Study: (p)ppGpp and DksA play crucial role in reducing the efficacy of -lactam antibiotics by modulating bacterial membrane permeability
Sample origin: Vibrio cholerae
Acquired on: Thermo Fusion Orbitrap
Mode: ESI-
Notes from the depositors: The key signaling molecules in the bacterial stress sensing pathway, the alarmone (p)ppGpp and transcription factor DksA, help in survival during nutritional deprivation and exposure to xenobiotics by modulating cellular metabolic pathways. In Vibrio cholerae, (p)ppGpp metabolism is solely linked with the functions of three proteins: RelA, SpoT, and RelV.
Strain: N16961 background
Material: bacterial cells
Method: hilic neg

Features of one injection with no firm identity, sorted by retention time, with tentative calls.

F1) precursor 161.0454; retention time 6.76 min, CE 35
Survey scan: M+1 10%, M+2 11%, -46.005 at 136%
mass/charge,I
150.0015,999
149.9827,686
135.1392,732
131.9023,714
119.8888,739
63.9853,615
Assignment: Tentative composition C6H9O5-. A better scan would help confirm this. Much of the strong signal is not assigned to this ion.

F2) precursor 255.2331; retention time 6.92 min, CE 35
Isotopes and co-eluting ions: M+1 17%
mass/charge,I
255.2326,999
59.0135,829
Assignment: C16H31O2-; most likely C16H32O2 as [M-H]-. No structure assigned. A better scan would help confirm this.
Assigned peaks: 255.2326 = C16H31O2- precursor; 59.0135 = C2H3O2- (C14H28 lost)
Chance of each structure for C16H32O2 [M-H]-: Tetradecyl acetate, CCCCCCCCCCCCCCOC(C)=O: 0.11; tetradecan-2-yl acetate, CCCCCCCCCCCCC(C)OC(C)=O: 0.03; not listed: 0.86

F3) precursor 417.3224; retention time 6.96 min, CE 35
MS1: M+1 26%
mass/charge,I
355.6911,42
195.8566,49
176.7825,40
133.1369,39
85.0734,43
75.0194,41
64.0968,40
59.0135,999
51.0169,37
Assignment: Tentative composition C23H45O6-.
Assigned peaks: 59.0135 = C2H3O2-
